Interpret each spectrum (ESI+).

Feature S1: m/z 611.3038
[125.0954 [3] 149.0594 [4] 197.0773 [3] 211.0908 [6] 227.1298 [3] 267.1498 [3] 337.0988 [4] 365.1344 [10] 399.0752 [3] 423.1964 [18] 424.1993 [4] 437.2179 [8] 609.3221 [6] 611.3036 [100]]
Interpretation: Ion formula probably C29H48NaO12+. Observed at 5.7 min.
Peak formulas, by exact mass: 149.0594: C9H9O2+; 197.0773: C8H14NaO4+; 227.1298: C12H19O4+; 611.3036: precursor

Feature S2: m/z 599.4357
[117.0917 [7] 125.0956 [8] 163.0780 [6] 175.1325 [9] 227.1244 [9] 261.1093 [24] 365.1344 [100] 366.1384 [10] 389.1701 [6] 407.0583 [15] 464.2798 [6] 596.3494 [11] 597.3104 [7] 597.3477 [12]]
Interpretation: Ion formula probably C30H63O11+. Much of the strong signal is not assigned to this ion. Observed at 5.7 min.

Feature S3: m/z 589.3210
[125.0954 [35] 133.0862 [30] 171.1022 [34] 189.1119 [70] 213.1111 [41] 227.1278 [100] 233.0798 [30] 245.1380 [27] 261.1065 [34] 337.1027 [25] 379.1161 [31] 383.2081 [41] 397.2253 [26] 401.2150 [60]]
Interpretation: Ion formula probably C29H49O12+. Observed at 5.7 min.
Peak formulas, by exact mass: 125.0954: C8H13O+; 133.0862: C6H13O3+; 171.1022: C9H15O3+; 189.1119: C9H17O4+; 213.1111: C11H17O4+; 227.1278: C12H19O4+; 233.0798: C13H13O4+; 245.1380: C12H21O5+; 383.2081: C20H31O7+; 397.2253: C21H33O7+; 401.2150: C20H33O8+

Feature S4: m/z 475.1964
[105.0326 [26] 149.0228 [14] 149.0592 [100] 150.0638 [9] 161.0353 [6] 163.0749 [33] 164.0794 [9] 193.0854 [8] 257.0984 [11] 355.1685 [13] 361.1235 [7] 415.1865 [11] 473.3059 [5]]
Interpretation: Likely formula C25H30O9 ([M+H]+, ion C25H31O9+). Likely class: Benzene and substituted derivatives. This ion alone may not settle the call. Observed at 5.7 min.
Peak formulas, by exact mass: 105.0326: C7H5O+; 149.0228: C8H5O3+; 149.0592: C9H9O2+; 163.0749: C10H11O2+; 193.0854: C11H13O3+; 257.0984: C19H13O+

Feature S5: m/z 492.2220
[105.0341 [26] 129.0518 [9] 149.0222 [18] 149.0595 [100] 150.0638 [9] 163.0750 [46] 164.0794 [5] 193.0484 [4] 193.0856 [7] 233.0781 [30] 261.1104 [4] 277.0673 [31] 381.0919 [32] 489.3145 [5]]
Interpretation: Likely formula C25H30O9 ([M+NH4]+, ion C25H34NO9+). Likely class: Benzene and substituted derivatives. This ion alone may not settle the call. Observed at 5.7 min.
Peak formulas, by exact mass: 105.0341: C7H5O+; 149.0222: C8H5O3+; 149.0595: C9H9O2+; 163.0750: C10H11O2+; 193.0484: C10H9O4+; 193.0856: C11H13O3+; 233.0781: C13H13O4+; 261.1104: C15H17O4+

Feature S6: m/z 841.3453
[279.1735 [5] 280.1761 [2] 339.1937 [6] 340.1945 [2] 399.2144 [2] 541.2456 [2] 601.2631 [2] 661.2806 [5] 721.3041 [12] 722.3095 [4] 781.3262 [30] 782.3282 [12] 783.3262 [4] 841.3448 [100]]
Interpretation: Precursor loses C2H4O2 to 781.3262, C6H12O6 to 661.2806. Observed at 5.7 min.

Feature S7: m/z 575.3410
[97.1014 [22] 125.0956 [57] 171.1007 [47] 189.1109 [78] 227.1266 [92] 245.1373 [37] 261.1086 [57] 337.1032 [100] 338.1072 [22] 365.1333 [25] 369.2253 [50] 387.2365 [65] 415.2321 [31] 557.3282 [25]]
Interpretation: Ion formula probably C29H51O11+. Observed at 5.7 min.
Peak formulas, by exact mass: 97.1014: C7H13+; 125.0956: C8H13O+; 171.1007: C9H15O3+; 189.1109: C9H17O4+; 227.1266: C12H19O4+; 245.1373: C12H21O5+; 369.2253: C20H33O6+; 387.2365: C20H35O7+; 415.2321: C21H35O8+; 557.3282: C29H49O10+

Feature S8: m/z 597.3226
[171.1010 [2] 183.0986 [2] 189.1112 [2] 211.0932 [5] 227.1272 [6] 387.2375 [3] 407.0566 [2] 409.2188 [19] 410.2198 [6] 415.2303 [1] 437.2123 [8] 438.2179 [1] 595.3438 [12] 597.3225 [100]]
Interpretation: Ion formula probably C29H50NaO11+. Observed at 5.7 min.
Peak formulas, by exact mass: 183.0986: C8H16NaO3+; 189.1112: C9H17O4+; 211.0932: C9H16NaO4+; 437.2123: C21H34NaO8+; 597.3225: precursor

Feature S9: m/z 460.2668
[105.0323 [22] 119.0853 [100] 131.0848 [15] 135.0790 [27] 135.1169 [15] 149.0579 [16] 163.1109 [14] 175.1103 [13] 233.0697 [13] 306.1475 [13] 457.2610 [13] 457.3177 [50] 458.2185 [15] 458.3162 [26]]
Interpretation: Ion formula probably C26H38NO6+. Observed at 5.8 min.
Peak formulas, by exact mass: 105.0323: C7H5O+; 119.0853: C9H11+; 131.0848: C10H11+; 135.0790: C9H11O+; 135.1169: C10H15+; 149.0579: C9H9O2+; 163.1109: C11H15O+; 175.1103: C12H15O+

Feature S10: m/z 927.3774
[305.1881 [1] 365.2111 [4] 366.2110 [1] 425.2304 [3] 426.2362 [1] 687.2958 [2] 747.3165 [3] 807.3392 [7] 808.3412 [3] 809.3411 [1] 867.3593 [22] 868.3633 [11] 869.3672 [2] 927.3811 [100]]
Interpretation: Precursor loses C2H4O2 to 867.3593, C6H12O6 to 747.3165. Observed at 5.9 min.

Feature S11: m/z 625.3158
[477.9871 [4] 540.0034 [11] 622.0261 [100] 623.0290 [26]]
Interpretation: Ion formula probably C30H50NaO12+. This scan alone may not settle the call. Much of the strong signal is not assigned to this ion. Observed at 5.9 min.

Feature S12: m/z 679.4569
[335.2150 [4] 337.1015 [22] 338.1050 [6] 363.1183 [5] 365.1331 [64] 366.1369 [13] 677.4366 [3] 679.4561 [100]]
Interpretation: Ranked ion formulas (unconfirmed): C35H68O10P+ 0.08. Observed at 5.9 min.

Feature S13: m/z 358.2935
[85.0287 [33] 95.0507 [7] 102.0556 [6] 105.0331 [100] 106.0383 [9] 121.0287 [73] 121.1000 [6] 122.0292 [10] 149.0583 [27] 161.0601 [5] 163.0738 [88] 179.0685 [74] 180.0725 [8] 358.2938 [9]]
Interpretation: Ion formula C20H40NO4+; adduct and structure open. Likely class: Fatty Acyls. This scan alone may not settle the call. Observed at 6.0 min.
Peak formulas, by exact mass: 85.0287: C4H5O2+; 95.0507: C6H7O+; 102.0556: C4H8NO2+; 105.0331: C7H5O+; 121.0287: C7H5O2+; 121.1000: C9H13+; 149.0583: C9H9O2+; 163.0738: C10H11O2+; 358.2938: precursor

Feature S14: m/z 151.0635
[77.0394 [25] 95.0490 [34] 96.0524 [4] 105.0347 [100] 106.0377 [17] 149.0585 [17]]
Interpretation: Ion formula probably C6H7N4O+. This scan alone may not settle the call. Much of the strong signal is not assigned to this ion. Observed at 6.0 min.

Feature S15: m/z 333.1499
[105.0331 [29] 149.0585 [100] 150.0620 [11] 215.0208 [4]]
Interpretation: [M+NH4]+ of C18H18O5; best candidate, uncertain: Diethylene glycol dibenzoate, O=C(OCCOCCOC(=O)c1ccccc1)c1ccccc1. What was isolated is the M+1 isotope of that ion. Observed at 6.0 min.

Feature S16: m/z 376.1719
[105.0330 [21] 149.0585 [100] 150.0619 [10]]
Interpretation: [M+NH4]+ of C20H22O6, probably Triethylene glycol dibenzoate, O=C(OCCOCCOCCOC(=O)c1ccccc1)c1ccccc1. Likely class: Benzene and substituted derivatives. This scan alone may not settle the call. Observed at 6.1 min.
Peak formulas, by exact mass: 105.0330: C7H5O+ benzoyl; 149.0585: C9H9O2+ (piece *CCOC(=O)c1ccccc1)
Chance of each structure for C20H22O6 [M+NH4]+: 0.89 Triethylene glycol dibenzoate, O=C(OCCOCCOCCOC(=O)c1ccccc1)c1ccccc1; 0.11 something else

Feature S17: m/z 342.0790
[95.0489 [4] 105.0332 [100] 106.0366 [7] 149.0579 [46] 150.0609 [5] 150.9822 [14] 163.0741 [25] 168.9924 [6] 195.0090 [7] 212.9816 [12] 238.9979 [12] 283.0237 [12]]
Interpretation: Likely calcium adduct ion: CaC17H19N2OCl+. Observed at 6.1 min.

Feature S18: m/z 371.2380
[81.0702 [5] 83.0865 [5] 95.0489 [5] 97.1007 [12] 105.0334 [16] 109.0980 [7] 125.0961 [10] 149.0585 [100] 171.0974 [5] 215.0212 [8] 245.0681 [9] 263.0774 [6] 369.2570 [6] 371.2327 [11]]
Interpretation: Small ions: 97.1007 C7H13+, 83.0865 C6H11+. Observed at 6.2 min.

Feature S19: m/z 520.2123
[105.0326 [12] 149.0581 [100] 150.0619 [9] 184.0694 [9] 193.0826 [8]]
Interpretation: Likely formula C26H30O10 ([M+NH4]+, ion C26H34NO10+). This scan alone may not settle the call. Observed at 6.2 min.
Peak formulas, by exact mass: 105.0326: C7H5O+; 149.0581: C9H9O2+
Chance of each structure for C26H30O10 [M+NH4]+: 0.19 O=C(CCC(=O)OCCOCCOC(=O)c1ccccc1)OCCOCCOC(=O)c1ccccc1 (in silico); 0.81 something else

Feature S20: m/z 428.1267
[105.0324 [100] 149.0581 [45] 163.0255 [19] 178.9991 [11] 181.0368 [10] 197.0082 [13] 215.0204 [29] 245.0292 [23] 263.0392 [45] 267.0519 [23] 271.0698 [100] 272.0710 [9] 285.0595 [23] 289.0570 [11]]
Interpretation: Ranked ion formulas (unconfirmed): C21H22N3O5S+ 0.15. Observed at 6.2 min.

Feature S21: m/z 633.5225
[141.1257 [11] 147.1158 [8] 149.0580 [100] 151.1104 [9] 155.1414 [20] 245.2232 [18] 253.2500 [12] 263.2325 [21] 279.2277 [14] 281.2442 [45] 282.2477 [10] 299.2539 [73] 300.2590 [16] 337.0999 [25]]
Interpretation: Unknown. Observed at 6.3 min.

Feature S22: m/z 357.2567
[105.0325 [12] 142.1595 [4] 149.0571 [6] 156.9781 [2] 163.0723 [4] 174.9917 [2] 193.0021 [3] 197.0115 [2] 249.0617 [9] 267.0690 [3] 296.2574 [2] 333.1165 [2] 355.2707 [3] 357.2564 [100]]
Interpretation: Small ions: 142.1595 C9H20N+. Observed at 6.3 min.

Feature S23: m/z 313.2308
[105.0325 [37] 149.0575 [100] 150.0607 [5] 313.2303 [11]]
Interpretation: Ion formula probably C18H31O4+. What was isolated is the M+2 isotope of that ion. Observed at 6.3 min.

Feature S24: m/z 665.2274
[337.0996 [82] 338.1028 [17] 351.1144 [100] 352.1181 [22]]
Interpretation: Ranked ion formulas (unconfirmed): C28H41O18+ 0.28; C35H37O13+ 0.11. Observed at 6.4 min.

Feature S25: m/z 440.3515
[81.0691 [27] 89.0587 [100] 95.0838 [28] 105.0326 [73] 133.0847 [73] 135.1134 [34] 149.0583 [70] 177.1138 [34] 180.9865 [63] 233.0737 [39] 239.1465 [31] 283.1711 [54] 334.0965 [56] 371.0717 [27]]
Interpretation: Small ions: 89.0587 C4H9O2+. Observed at 6.4 min.

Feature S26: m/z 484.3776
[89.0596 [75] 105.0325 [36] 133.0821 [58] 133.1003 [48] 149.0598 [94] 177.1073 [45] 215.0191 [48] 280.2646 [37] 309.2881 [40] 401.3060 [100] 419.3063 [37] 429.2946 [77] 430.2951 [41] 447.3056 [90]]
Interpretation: Small ions: 89.0596 C4H9O2+. Observed at 6.5 min.

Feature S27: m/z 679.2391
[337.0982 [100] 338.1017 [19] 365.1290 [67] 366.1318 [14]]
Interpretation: Ranked ion formulas (unconfirmed): C36H39O13+ 0.20. Observed at 6.6 min.

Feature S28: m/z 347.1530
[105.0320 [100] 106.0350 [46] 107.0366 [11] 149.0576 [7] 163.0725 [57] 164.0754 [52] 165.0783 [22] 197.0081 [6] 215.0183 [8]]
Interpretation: Ion formula probably C19H23O6+. This spectrum alone may not be enough to confirm it. Much of the strong signal is not assigned to this ion. Observed at 6.6 min.

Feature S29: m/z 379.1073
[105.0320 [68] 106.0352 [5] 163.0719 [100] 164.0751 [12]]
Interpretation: Ranked ion formulas (unconfirmed): C20H21NaO4P+ 0.09. Observed at 6.7 min.

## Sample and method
Species: Homo sapiens
Mass spectrometer: maXis
Preparation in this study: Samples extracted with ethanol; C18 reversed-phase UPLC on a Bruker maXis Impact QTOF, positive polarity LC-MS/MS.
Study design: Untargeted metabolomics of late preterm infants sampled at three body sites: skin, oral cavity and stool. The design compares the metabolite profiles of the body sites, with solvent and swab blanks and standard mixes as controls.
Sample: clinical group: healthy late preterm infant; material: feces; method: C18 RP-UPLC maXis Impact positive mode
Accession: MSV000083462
